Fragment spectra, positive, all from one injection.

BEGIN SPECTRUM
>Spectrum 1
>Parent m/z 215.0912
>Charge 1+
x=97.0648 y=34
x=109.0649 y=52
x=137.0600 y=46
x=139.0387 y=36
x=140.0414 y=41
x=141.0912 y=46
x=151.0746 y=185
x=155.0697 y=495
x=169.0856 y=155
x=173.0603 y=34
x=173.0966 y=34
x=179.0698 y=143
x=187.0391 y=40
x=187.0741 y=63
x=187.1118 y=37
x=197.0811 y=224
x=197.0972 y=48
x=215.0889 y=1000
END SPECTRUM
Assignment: Neutral losses: H2O to 197.0811, CH2O2 to 169.0856, C2H4O2 to 155.0697, CH2O2 + H2O to 151.0746. Formula candidates: C10H15O5+ 0.91. Top candidate: [M+H]+ of C10H14O5. If C10H15O5+: fragment formulas: 197.0811 C10H13O4+, 179.0698 C10H11O3+, 169.0856 C9H13O3+, 155.0697 C8H11O3+, 151.0746 C9H11O2+, 141.0912 C8H13O2+, 139.0387 C7H7O3+, 137.0600 C8H9O2+, 109.0649 C7H9O+, 97.0648 C6H9O+. Eluted at 2.2 min.

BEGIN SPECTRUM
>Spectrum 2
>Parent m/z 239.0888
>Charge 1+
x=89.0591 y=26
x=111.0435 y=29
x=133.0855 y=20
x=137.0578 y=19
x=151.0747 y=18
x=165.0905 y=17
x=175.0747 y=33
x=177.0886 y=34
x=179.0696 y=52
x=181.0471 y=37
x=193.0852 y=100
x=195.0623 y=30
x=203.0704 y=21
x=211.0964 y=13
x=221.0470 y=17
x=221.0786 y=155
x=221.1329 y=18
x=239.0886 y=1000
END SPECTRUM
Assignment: Tentative composition C10H16NaO5+. A better scan would help confirm this. Eluted at 2.4 min.

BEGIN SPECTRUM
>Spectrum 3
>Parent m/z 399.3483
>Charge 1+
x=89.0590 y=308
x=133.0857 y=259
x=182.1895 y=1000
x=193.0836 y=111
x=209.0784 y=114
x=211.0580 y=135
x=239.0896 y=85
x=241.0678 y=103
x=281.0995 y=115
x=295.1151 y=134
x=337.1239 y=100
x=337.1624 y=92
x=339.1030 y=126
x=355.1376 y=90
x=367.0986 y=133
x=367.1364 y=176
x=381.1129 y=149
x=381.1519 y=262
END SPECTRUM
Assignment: Small ions: 133.0857 C6H13O3+, 89.0590 C4H9O2+. Eluted at 4.0 min.

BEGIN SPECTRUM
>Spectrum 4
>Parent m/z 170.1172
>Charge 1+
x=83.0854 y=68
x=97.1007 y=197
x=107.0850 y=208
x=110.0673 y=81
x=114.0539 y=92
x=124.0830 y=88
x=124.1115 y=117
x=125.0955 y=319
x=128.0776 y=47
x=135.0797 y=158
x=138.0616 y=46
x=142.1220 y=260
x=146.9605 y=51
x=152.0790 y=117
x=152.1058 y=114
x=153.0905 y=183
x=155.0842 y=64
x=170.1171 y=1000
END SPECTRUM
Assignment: The ion is C9H16NO2+. A better scan would help confirm this. Eluted at 4.9 min.
Peak formulas, by exact mass: 170.1171 C9H16NO2+ (precursor) | 153.0905 C9H13O2+ | 152.1058 C9H14NO+ | 142.1220 C8H16NO+ | 135.0797 C9H11O+ | 125.0955 C8H13O+ | 124.1115 C8H14N+ | 114.0539 C5H8NO2+ | 107.0850 C8H11+ | 97.1007 C7H13+ | 83.0854 C6H11+

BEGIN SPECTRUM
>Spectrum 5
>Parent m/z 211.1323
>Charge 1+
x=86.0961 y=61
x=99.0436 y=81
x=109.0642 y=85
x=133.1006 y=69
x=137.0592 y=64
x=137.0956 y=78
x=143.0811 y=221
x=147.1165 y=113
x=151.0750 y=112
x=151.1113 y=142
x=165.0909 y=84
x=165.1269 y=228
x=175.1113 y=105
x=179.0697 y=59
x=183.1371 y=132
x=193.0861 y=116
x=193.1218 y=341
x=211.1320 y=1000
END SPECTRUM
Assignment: Neutral losses: H2O to 193.1218, CO to 183.1371, CH2O2 to 165.1269, C2H4O2 to 151.1113. Small ions: 165.1269 C11H17O+, 165.0909 C10H13O2+, 151.1113 C10H15O+, 151.0750 C9H11O2+, 147.1165 C11H15+, 143.0811 C6H11N2O2+, 137.0956 C9H13O+, 137.0592 C8H9O2+, 133.1006 C10H13+, 109.0642 C7H9O+, 99.0436 C5H7O2+, 86.0961 C5H12N+. Eluted at 5.1 min.

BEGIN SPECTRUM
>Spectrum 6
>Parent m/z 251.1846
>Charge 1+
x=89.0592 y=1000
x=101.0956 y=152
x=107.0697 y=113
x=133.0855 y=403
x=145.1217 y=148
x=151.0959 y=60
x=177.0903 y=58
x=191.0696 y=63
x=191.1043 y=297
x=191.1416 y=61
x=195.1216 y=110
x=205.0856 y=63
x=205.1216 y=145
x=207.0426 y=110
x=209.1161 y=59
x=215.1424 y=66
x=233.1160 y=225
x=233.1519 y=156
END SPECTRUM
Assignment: [M+H]+ of C12H26O5; a weak lead is Tetraethyleneglycol monobutyl ether, CCCCOCCOCCOCCOCCO or something close to it. Likely class: Organooxygen compounds. Eluted at 5.1 min.
Peak formulas, by exact mass: 195.1216 C8H19O5+ | 151.0959 C6H15O4+ | 145.1217 C8H17O2+ | 133.0855 C6H13O3+ | 107.0697 C4H11O3+ | 101.0956 C6H13O+ | 89.0592 C4H9O2+
Candidates for C12H26O5 [M+H]+, with the chance of each: Tetraethyleneglycol monobutyl ether, CCCCOCCOCCOCCOCCO 35% | none of these 65%

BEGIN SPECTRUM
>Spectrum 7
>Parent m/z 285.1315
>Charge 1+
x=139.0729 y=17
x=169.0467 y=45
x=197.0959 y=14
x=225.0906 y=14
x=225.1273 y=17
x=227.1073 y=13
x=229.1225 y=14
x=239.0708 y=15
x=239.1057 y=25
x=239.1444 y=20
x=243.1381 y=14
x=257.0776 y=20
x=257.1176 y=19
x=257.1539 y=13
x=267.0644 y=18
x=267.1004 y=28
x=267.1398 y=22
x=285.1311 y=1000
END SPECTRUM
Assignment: Neutral losses: C6H10O4 to 139.0729. Eluted at 5.7 min.

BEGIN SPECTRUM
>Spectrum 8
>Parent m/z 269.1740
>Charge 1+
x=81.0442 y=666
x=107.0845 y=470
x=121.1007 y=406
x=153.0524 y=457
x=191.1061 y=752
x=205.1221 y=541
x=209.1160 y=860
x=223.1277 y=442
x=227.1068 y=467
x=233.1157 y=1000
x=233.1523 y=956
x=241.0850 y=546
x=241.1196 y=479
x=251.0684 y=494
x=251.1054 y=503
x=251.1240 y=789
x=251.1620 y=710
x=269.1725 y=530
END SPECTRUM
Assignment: Likely formula C15H24O4 ([M+H]+, ion C15H25O4+). Eluted at 5.9 min.
Peak formulas, by exact mass: 269.1725 C15H25O4+ (precursor) | 233.1523 C15H21O2+ | 209.1160 C12H17O3+ | 205.1221 C13H17O2+ | 191.1061 C12H15O2+ | 121.1007 C9H13+ | 107.0845 C8H11+

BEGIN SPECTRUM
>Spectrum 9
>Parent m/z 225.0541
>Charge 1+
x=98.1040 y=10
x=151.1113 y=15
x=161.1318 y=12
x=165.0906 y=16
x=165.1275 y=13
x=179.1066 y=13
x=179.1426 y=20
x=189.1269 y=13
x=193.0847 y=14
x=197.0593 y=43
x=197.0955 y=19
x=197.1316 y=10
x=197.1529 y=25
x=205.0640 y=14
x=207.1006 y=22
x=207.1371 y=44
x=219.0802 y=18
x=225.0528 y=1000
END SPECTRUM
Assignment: Tentative composition C14H9O3+. This ion alone may not settle the call. Eluted at 6.0 min.

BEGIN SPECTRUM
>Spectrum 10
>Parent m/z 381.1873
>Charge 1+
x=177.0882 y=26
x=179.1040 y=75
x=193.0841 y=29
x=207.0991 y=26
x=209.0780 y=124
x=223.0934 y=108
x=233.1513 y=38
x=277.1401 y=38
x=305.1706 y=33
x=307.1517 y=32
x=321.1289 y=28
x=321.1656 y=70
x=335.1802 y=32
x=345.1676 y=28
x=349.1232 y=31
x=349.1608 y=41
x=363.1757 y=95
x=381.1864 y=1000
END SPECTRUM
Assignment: Likely formula C18H30O7 ([M+Na]+, ion C18H30NaO7+). Eluted at 6.1 min.
Peak formulas, by exact mass: 381.1864 C18H30NaO7+ (precursor) | 363.1757 C18H28NaO6+ | 349.1608 C17H26NaO6+ | 321.1656 C16H26NaO5+ | 321.1289 C15H22NaO6+ | 305.1706 C16H26NaO4+ | 277.1401 C14H22NaO4+ | 233.1513 C13H22NaO2+ | 223.0934 C10H16NaO4+ | 209.0780 C9H14NaO4+ | 207.0991 C10H16NaO3+ | 179.1040 C9H16NaO2+ | 177.0882 C9H14NaO2+

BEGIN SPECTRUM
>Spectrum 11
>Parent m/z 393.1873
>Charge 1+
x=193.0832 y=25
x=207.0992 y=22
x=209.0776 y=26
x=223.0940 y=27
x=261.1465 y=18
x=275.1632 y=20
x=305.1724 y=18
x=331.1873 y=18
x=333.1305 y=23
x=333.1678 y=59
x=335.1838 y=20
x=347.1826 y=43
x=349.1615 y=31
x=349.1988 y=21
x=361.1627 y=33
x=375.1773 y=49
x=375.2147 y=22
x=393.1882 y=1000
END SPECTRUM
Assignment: Tentative composition C19H30NaO7+. Eluted at 6.1 min.
Peak formulas, by exact mass: 393.1882 C19H30NaO7+ (precursor) | 375.1773 C19H28NaO6+ | 349.1615 C17H26NaO6+ | 347.1826 C18H28NaO5+ | 335.1838 C19H27O5+ | 333.1678 C19H25O5+ | 333.1305 C16H22NaO6+ | 331.1873 C18H28NaO4+ | 275.1632 C17H23O3+ | 223.0940 C10H16NaO4+ | 209.0776 C9H14NaO4+ | 207.0992 C10H16NaO3+ | 193.0832 C9H14NaO3+

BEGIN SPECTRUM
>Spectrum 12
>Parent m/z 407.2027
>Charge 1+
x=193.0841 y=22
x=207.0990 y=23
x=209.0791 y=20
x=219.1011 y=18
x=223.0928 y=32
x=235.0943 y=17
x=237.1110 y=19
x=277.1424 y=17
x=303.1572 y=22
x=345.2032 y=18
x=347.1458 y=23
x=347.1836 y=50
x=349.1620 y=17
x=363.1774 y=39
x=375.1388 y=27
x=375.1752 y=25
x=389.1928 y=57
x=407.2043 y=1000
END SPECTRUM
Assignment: Likely formula C20H32O7 ([M+Na]+, ion C20H32NaO7+). Eluted at 6.2 min.
Peak formulas, by exact mass: 407.2043 C20H32NaO7+ (precursor) | 389.1928 C20H30NaO6+ | 375.1752 C19H28NaO6+ | 363.1774 C18H28NaO6+ | 347.1836 C20H27O5+ | 347.1458 C17H24NaO6+ | 345.2032 C19H30NaO4+ | 303.1572 C18H23O4+ | 277.1424 C16H21O4+ | 237.1110 C13H17O4+ | 223.0928 C10H16NaO4+ | 219.1011 C13H15O3+ | 209.0791 C11H13O4+ | 207.0990 C10H16NaO3+

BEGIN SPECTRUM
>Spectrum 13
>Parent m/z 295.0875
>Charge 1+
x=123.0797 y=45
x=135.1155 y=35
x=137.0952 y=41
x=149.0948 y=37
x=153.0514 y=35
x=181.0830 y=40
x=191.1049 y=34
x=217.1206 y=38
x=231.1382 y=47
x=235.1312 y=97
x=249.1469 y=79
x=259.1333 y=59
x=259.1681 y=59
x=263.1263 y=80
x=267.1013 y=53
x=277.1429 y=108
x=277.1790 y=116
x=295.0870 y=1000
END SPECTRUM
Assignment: Unassigned. Eluted at 6.3 min.

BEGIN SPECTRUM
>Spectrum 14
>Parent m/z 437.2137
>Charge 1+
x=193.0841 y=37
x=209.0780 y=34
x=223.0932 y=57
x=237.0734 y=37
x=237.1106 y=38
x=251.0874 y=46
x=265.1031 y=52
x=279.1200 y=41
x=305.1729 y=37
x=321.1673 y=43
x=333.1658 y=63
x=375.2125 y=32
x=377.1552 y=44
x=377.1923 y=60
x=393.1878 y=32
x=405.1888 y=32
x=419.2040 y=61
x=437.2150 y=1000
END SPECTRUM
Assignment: Likely formula C21H34O8 ([M+Na]+, ion C21H34NaO8+). Eluted at 6.4 min.
Peak formulas, by exact mass: 437.2150 C21H34NaO8+ (precursor) | 393.1878 C19H30NaO7+ | 377.1923 C19H30NaO6+ | 377.1552 C18H26NaO7+ | 375.2125 C20H32NaO5+ | 333.1658 C17H26NaO5+ | 305.1729 C18H25O4+ | 279.1200 C13H20NaO5+ | 265.1031 C12H18NaO5+ | 251.0874 C11H16NaO5+ | 237.1106 C13H17O4+ | 237.0734 C10H14NaO5+ | 223.0932 C10H16NaO4+ | 209.0780 C9H14NaO4+

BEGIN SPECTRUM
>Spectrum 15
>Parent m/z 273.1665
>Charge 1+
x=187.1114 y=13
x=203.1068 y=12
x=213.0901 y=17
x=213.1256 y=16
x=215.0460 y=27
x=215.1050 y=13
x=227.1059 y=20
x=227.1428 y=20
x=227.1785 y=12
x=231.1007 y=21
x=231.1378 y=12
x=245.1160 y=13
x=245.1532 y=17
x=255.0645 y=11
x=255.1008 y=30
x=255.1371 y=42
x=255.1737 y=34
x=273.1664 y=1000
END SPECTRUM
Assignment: No annotation. Eluted at 6.5 min.

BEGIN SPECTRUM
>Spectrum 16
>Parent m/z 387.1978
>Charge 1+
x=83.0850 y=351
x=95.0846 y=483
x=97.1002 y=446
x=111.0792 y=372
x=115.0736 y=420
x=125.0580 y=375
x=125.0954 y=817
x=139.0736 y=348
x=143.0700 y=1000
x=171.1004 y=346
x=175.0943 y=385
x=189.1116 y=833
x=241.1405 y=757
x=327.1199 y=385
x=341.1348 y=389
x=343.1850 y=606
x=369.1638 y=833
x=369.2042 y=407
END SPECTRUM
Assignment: Neutral losses: C6H10O4 to 241.1405. Small ions: 143.0700 C7H11O3+, 125.0954 C8H13O+, 95.0846 C7H11+, 83.0850 C6H11+. Eluted at 6.7 min.

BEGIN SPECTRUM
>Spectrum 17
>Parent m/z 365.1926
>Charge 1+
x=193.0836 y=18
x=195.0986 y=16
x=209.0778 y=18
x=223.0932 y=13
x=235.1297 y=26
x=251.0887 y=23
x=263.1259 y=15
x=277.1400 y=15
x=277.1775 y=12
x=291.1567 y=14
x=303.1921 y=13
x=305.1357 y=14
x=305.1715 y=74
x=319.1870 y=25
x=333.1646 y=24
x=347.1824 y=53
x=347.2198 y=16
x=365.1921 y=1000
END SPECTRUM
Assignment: Tentative composition C18H30NaO6+. Eluted at 6.9 min.
Peak formulas, by exact mass: 365.1921 C18H30NaO6+ (precursor) | 347.1824 C18H28NaO5+ | 319.1870 C17H28NaO4+ | 305.1715 C16H26NaO4+ | 305.1357 C15H22NaO5+ | 303.1921 C17H28NaO3+ | 277.1400 C14H22NaO4+ | 263.1259 C15H19O4+ | 251.0887 C11H16NaO5+ | 235.1297 C12H20NaO3+ | 223.0932 C10H16NaO4+ | 209.0778 C9H14NaO4+ | 195.0986 C9H16NaO3+ | 193.0836 C9H14NaO3+

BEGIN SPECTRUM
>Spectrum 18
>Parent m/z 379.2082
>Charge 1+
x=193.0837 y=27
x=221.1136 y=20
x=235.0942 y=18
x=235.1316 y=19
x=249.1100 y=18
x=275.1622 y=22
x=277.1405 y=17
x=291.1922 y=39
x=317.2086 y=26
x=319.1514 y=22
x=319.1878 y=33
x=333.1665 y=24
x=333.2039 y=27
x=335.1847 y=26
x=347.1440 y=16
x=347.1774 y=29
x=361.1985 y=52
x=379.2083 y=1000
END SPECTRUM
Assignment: Tentative composition C19H32NaO6+. Eluted at 7.0 min.

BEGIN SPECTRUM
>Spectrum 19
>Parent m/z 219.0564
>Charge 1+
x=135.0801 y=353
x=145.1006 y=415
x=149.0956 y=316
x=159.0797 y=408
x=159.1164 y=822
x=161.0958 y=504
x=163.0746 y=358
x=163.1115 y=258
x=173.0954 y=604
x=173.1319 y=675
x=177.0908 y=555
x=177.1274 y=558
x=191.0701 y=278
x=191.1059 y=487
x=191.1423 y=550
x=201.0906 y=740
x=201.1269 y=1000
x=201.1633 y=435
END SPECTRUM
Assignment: Tentative composition C12H12O2P+. A better scan would help confirm this. Eluted at 7.4 min.

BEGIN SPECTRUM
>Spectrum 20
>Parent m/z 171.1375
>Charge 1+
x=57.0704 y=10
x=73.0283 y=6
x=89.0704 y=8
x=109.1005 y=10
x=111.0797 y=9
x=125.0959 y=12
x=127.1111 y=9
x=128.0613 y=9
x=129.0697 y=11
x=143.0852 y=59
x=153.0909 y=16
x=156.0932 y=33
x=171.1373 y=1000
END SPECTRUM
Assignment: Tentative composition C10H19O2+. May be an in-source fragment. Eluted at 7.9 min.

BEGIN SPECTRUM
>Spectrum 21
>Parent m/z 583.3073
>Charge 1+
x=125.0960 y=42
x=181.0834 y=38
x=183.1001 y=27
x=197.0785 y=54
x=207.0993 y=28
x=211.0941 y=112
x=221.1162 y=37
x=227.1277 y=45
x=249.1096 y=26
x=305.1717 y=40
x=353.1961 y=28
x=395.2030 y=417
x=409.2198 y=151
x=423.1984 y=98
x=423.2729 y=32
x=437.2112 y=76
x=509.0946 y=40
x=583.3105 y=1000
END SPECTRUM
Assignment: Small ions: 125.0960 C8H13O+. Eluted at 8.1 min.

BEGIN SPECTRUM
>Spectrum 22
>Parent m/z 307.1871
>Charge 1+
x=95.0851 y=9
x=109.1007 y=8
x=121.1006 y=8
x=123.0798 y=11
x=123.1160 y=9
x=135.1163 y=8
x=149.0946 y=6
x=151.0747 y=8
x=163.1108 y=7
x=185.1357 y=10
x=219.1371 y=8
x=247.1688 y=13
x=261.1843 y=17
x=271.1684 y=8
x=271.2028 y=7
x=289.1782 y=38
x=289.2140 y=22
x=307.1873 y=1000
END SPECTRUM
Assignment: Tentative composition C16H28NaO4+. The call may need more than this one scan. Eluted at 8.3 min.
Peak formulas, by exact mass: 307.1873 C16H28NaO4+ (precursor) | 247.1688 C16H23O2+ | 219.1371 C14H19O2+ | 163.1108 C11H15O+ | 151.0747 C9H11O2+ | 149.0946 C10H13O+ | 135.1163 C10H15+ | 123.1160 C9H15+ | 123.0798 C8H11O+ | 121.1006 C9H13+ | 109.1007 C8H13+ | 95.0851 C7H11+

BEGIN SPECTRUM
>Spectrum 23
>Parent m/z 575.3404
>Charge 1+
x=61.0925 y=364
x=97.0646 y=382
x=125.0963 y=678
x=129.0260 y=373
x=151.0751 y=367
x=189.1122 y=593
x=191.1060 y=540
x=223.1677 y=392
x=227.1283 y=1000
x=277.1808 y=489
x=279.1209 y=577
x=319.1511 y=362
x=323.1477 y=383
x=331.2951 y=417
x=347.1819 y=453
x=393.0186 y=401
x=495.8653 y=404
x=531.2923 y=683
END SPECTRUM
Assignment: The ion is C29H51O11+. A better scan would help confirm this. Eluted at 8.4 min.

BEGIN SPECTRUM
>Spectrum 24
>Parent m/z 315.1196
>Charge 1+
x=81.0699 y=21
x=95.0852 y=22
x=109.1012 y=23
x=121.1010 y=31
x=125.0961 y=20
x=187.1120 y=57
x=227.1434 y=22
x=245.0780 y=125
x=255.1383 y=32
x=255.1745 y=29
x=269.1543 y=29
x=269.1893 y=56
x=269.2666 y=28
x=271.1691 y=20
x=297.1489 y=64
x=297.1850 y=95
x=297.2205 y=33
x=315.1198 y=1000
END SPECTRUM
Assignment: Small ions: 121.1010 C9H13+, 109.1012 C8H13+, 95.0852 C7H11+, 81.0699 C6H9+. Eluted at 8.4 min.

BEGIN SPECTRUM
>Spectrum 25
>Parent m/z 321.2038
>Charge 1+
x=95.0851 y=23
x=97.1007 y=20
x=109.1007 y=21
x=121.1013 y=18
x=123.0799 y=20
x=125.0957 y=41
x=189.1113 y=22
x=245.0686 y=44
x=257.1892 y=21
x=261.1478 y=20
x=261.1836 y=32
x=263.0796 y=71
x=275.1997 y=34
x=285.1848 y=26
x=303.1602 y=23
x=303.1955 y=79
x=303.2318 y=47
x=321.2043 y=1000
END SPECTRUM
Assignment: Neutral losses: C2H4O2 to 261.1836. Small ions: 125.0957 C8H13O+, 123.0799 C8H11O+, 109.1007 C8H13+, 97.1007 C7H13+, 95.0851 C7H11+. Eluted at 8.5 min.

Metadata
Source given for the study: environmental samples
Mass spectrometer: LTQ Orbitrap Elite
Material: aerosol
Setting: coastal air
Method: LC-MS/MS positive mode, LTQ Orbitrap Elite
Latitude and longitude as deposited: 32.63 N, 117.14 W
Title: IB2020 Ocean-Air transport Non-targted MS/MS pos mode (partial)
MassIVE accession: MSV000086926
